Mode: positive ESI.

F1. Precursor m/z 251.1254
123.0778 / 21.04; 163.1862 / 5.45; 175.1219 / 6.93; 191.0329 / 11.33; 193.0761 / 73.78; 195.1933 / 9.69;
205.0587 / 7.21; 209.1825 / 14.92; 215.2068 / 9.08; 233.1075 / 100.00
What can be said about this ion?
Tentative composition C12H20NaO4+. This scan alone may not settle the call. Much of the strong signal is not assigned to this ion. Elutes at 3.9 min.

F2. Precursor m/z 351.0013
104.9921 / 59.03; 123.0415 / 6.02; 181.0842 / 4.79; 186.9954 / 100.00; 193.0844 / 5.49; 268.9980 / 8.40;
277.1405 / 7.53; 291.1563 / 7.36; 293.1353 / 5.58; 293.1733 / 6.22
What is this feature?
Reads as salt cluster ion (C8H12O8Na5+). Elutes at 3.9 min.

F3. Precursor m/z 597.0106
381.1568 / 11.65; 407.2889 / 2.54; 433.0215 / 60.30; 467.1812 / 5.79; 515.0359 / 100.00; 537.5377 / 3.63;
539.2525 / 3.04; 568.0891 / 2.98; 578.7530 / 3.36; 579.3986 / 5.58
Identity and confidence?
Reads as salt cluster ion (C14H21O14Na8+). This scan alone may not settle the call. Elutes at 3.9 min.

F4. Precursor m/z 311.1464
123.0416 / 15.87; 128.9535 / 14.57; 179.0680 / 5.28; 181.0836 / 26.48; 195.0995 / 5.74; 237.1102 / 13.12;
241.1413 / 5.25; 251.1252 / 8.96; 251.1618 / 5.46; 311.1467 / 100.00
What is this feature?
Tentative composition C14H24NaO6+. Elutes at 3.9 min.
Assigned peaks: 123.0416 = C5H8NaO2+ (C9H16O4 lost); 179.0680 = C8H12NaO3+ (C6H12O3 lost); 181.0836 = C8H14NaO3+ (C6H10O3 lost); 195.0995 = C9H16NaO3+ (C5H8O3 lost); 237.1102 = C11H18NaO4+ (C3H6O2 lost); 241.1413 = C11H22NaO4+ (C3H2O2 lost); 251.1252 = C12H20NaO4+ (C2H4O2 lost); 311.1467 = precursor

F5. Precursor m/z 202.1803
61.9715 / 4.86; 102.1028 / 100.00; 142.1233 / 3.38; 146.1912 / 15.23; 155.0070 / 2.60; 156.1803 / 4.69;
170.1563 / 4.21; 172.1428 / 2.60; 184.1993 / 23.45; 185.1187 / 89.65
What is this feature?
Tentative composition C11H24NO2+. Elutes at 4.1 min.

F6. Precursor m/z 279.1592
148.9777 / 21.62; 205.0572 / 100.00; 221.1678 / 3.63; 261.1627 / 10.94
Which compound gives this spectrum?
The ion is C16H23O4+. This scan alone may not settle the call. Much of the strong signal is not assigned to this ion. Elutes at 4.2 min.

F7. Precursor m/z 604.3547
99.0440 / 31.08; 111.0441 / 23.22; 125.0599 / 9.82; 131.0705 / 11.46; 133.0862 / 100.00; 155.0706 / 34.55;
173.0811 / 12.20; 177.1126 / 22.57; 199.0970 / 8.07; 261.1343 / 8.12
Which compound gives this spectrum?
Ion C26H54NO14+, likely [M+NH4]+ of C26H50O14; structure open. Elutes at 4.3 min.
Assigned peaks: 99.0440 = C5H7O2+; 111.0441 = C6H7O2+; 125.0599 = C7H9O2+; 131.0705 = C6H11O3+; 133.0862 = C6H13O3+; 155.0706 = C8H11O3+; 173.0811 = C8H13O4+; 177.1126 = C8H17O4+; 199.0970 = C10H15O4+; 261.1343 = C12H21O6+

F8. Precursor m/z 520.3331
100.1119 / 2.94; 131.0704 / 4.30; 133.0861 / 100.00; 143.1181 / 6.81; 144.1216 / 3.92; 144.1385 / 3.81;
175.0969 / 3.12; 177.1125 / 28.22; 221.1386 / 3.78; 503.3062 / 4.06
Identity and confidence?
[M+NH4]+ of C22H46O12, probably undecaethylene glycol, OCCOCCOCCOCCOCCOCCOCCOCCOCCOCCOCCO. Likely class: Organooxygen compounds. Elutes at 4.4 min.
Assigned peaks: 131.0704 = C6H11O3+; 133.0861 = C6H13O3+ (piece *CCOCCOCCO); 177.1125 = C8H17O4+ (piece *CCOCCOCCOCCO); 503.3062 = C22H47O12+ (NH3 lost)
Ranked candidates for C22H46O12 [M+NH4]+: undecaethylene glycol, OCCOCCOCCOCCOCCOCCOCCOCCOCCOCCOCCO, p=0.86; not listed, p=0.14

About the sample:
Source: Homo sapiens
Acquired on: LTQ Orbitrap Velos
Preparation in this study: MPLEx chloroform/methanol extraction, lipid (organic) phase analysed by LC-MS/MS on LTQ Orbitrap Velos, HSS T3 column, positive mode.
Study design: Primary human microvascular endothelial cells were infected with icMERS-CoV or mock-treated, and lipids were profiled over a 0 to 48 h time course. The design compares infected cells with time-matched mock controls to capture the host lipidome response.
Run details: method: lipidomics, positive mode, HSS T3 column, LTQ Orbitrap Velos; extract: MPLEx chloroform phase (lipids); material: primary human microvascular endothelial cells; time: 0 h; treatment: mock infection
Study: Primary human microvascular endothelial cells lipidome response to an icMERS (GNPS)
